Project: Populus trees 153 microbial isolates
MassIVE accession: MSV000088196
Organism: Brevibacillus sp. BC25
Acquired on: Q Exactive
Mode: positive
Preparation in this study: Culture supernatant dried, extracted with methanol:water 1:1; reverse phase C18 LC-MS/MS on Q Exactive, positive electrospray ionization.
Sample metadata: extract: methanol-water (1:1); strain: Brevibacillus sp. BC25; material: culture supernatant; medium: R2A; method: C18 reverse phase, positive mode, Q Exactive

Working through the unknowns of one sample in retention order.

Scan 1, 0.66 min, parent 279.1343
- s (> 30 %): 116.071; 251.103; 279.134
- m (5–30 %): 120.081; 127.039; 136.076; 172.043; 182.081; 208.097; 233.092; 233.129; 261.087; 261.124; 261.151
Best ion formula, uncertain: C14H19N2O4+. Estimated probability 0.54.
Peak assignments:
  116.071: C5H10NO2+
  127.039: C6H7O3+
  136.076: C8H10NO+
  182.081: C9H12NO3+
  208.097: C11H14NO3+
  233.092: C12H13N2O3+
  233.129: C13H17N2O2+
  251.103: C12H15N2O4+
  261.124: C14H17N2O3+
  279.134: C14H19N2O4+ precursor

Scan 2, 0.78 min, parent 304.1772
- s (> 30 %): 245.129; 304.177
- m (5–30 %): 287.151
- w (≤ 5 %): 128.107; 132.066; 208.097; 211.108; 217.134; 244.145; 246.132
Tentatively N=C(N)NCCCC1NC(=O)C(Cc2ccccc2)NC1=O or a related isomer (C15H21N5O2, [M+H]+). Likely class: Carboxylic acids and derivatives. Estimated probability 0.63.
Chance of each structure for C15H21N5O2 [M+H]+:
  N=C(N)NCCCC1NC(=O)C(Cc2ccccc2)NC1=O: 0.63
  none of these: 0.37
Peak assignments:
  128.107: C7H14NO+
  217.134: C13H17N2O+
  244.145: C14H18N3O+
  245.129: C14H17N2O2+
  287.151: C15H19N4O2+
  304.177: C15H22N5O2+ precursor

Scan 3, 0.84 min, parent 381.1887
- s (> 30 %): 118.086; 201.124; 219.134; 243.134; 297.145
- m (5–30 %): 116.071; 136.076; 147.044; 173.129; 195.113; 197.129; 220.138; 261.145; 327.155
Best ion formula, uncertain: C15H29N2O9+. A better scan would help confirm this. Estimated probability 0.69.
Peak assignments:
  116.071: C5H10NO2+
  118.086: C5H12NO2+
  136.076: C8H10NO+
  147.044: C9H7O2+
  173.129: C8H17N2O2+
  195.113: C10H15N2O2+
  197.129: C10H17N2O2+
  201.124: C9H17N2O3+
  219.134: C9H19N2O4+
  243.134: C11H19N2O4+
  261.145: C11H21N2O5+
  297.145: C14H21N2O5+
  327.155: C15H23N2O6+

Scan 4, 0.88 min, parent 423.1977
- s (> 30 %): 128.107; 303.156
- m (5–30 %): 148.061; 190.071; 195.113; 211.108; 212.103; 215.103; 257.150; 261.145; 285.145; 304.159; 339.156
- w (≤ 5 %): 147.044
Tentatively N-Fructosyl isoleucylglutamate, CCC(C)C(NCC1(O)OCC(O)C(O)C1O)C(=O)NC(CCC(=O)O)C(=O)O or a related isomer (C17H30N2O10, [M+H]+). Estimated probability 0.51.
Peak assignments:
  128.107: C7H14NO+
  147.044: C9H7O2+
  148.061: C5H10NO4+
  190.071: C7H12NO5+
  195.113: C10H15N2O2+
  211.108: C10H15N2O3+
  215.103: C9H15N2O4+
  257.150: C12H21N2O4+
  261.145: C11H21N2O5+
  285.145: C13H21N2O5+
  303.156: C13H23N2O6+
  339.156: C16H23N2O6+

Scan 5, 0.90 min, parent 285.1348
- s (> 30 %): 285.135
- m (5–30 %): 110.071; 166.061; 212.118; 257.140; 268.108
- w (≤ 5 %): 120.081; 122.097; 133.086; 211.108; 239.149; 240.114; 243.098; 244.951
Tentatively CYCLO(-HIS-PHE), O=C1NC(Cc2cnc[nH]2)C(=O)NC1Cc1ccccc1 or a related isomer (C15H16N4O2, [M+H]+). Likely class: Carboxylic acids and derivatives. Estimated probability 0.63.
Chance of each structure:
  CYCLO(-HIS-PHE), O=C1NC(Cc2cnc[nH]2)C(=O)NC1Cc1ccccc1 as [M+H]+: 0.63
  Phe-his, NC(Cc1ccccc1)C(=O)NC(Cc1cnc[nH]1)C(=O)O as [M+H-H2O]+: 0.07
  none of these: 0.30
Peak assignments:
  110.071: C5H8N3+
  122.097: C8H12N+
  166.061: C7H8N3O2+
  212.118: C13H14N3+
  240.114: C14H14N3O+
  257.140: C14H17N4O+
  268.108: C15H14N3O2+
  285.135: C15H17N4O2+ precursor

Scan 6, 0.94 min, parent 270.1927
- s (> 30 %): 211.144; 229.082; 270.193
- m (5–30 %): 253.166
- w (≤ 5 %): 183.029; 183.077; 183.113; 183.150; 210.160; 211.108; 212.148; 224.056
Likely formula C12H23N5O2 ([M+H]+, ion C12H24N5O2+). Likely class: Carboxylic acids and derivatives. Estimated probability 0.87.
Chance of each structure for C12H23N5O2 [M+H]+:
  cyclo(L-Leu-Arg), CC(C)CC1NC(=O)C(CCCNC(=N)N)NC1=O: 0.26
  CCC(C)C1NC(=O)C(CCCNC(=N)N)NC1=O (in silico): 0.03
  none of these: 0.71
Peak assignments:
  183.113: C9H15N2O2+
  183.150: C10H19N2O+
  210.160: C11H20N3O+
  211.144: C11H19N2O2+
  253.166: C12H21N4O2+
  270.193: C12H24N5O2+ precursor

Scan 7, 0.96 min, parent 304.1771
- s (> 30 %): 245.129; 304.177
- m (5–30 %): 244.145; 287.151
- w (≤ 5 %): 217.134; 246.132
Tentatively N=C(N)NCCCC1NC(=O)C(Cc2ccccc2)NC1=O or a related isomer (C15H21N5O2, [M+H]+). Likely class: Carboxylic acids and derivatives. Estimated probability 0.64.
Chance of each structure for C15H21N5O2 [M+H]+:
  N=C(N)NCCCC1NC(=O)C(Cc2ccccc2)NC1=O: 0.64
  none of these: 0.36
Peak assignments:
  217.134: C13H17N2O+
  244.145: C14H18N3O+
  245.129: C14H17N2O2+
  287.151: C15H19N4O2+
  304.177: C15H22N5O2+ precursor

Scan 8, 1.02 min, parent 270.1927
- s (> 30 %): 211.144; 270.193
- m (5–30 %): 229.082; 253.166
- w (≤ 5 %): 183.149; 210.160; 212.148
Likely formula C12H23N5O2 ([M+H]+, ion C12H24N5O2+). Likely class: Carboxylic acids and derivatives. A better scan would help confirm this. Estimated probability 0.91.
Chance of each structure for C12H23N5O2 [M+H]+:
  cyclo(L-Leu-Arg), CC(C)CC1NC(=O)C(CCCNC(=N)N)NC1=O: 0.26
  CCC(C)C1NC(=O)C(CCCNC(=N)N)NC1=O (in silico): 0.03
  none of these: 0.71
Peak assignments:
  183.149: C10H19N2O+
  210.160: C11H20N3O+
  211.144: C11H19N2O2+
  253.166: C12H21N4O2+
  270.193: C12H24N5O2+ precursor

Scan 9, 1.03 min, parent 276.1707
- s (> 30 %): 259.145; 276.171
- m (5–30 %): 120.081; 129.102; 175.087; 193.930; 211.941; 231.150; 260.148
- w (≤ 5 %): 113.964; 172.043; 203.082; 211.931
Best ion formula, uncertain: C15H22N3O2+. Estimated probability 0.61.
Chance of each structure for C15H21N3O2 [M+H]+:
  3-(4-aminobutyl)-6-benzylpiperazine-2,5-dione, NCCCCC1NC(=O)C(Cc2ccccc2)NC1=O: 0.28
  none of these: 0.72
Peak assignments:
  129.102: C6H13N2O+
  175.087: C10H11N2O+
  203.082: C11H11N2O2+
  231.150: C14H19N2O+
  259.145: C15H19N2O2+
  276.171: C15H22N3O2+ precursor

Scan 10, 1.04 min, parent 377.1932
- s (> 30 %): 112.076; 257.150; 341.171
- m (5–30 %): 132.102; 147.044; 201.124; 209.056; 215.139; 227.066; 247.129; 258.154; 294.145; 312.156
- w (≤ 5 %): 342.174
Likely formula C16H28N2O8 ([M+H]+, ion C16H29N2O8+). Estimated probability 0.74.
Peak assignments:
  112.076: C6H10NO+
  132.102: C6H14NO2+
  147.044: C9H7O2+
  201.124: C9H17N2O3+
  215.139: C10H19N2O3+
  247.129: C10H19N2O5+
  257.150: C12H21N2O4+
  341.171: C16H25N2O6+

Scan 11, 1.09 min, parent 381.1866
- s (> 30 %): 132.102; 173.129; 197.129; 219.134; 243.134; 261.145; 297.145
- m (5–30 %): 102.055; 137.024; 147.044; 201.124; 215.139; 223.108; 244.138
Likely formula C15H28N2O9 ([M+H]+, ion C15H29N2O9+). Likely class: Carboxylic acids and derivatives. Estimated probability 0.89.
Peak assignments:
  102.055: C4H8NO2+
  132.102: C6H14NO2+
  137.024: C7H5O3+
  147.044: C9H7O2+
  173.129: C8H17N2O2+
  197.129: C10H17N2O2+
  201.124: C9H17N2O3+
  215.139: C10H19N2O3+
  219.134: C9H19N2O4+
  243.134: C11H19N2O4+
  261.145: C11H21N2O5+
  297.145: C14H21N2O5+

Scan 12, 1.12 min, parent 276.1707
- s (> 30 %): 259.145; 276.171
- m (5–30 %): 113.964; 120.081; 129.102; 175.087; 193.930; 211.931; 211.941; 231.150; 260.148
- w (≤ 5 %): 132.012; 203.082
Losses from the precursor: NH3 to 259.145, CH3NO to 231.150. Tentative formulas, best first: C15H22N3O2+ (score 0.88, explains 49%). The first would be C15H21N3O2 as [M+H]+. If C15H22N3O2+: main product ions: 259.145 C15H19N2O2+, 231.150 C14H19N2O+, 203.082 C11H11N2O2+, 175.087 C10H11N2O+, 129.102 C6H13N2O+.

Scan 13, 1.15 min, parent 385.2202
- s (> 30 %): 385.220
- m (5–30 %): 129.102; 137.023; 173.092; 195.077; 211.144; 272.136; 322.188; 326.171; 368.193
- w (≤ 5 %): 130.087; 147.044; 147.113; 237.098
Losses from the precursor: NH3 to 368.193. Small ions: 173.092 C7H13N2O3+, 147.113 C6H15N2O2+, 130.087 C6H12NO2+, 129.102 C6H13N2O+.

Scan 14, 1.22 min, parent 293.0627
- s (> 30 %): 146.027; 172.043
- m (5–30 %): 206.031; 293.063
Best ion formula, uncertain: C10H17N2O4S2+. Estimated probability 0.56.
Peak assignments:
  146.027: C5H8NO2S+
  172.043: C7H10NO2S+
  206.031: C7H12NO2S2+
  293.063: C10H17N2O4S2+ precursor

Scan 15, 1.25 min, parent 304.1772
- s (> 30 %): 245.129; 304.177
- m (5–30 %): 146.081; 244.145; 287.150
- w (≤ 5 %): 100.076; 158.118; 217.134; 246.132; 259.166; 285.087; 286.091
Tentatively N=C(N)NCCCC1NC(=O)C(Cc2ccccc2)NC1=O or a related isomer (C15H21N5O2, [M+H]+). Likely class: Carboxylic acids and derivatives. Estimated probability 0.65.
Chance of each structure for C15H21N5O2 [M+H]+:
  N=C(N)NCCCC1NC(=O)C(Cc2ccccc2)NC1=O: 0.65
  none of these: 0.35
Peak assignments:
  100.076: C5H10NO+
  158.118: C8H16NO2+
  217.134: C13H17N2O+
  244.145: C14H18N3O+
  245.129: C14H17N2O2+
  287.150: C15H19N4O2+
  304.177: C15H22N5O2+ precursor
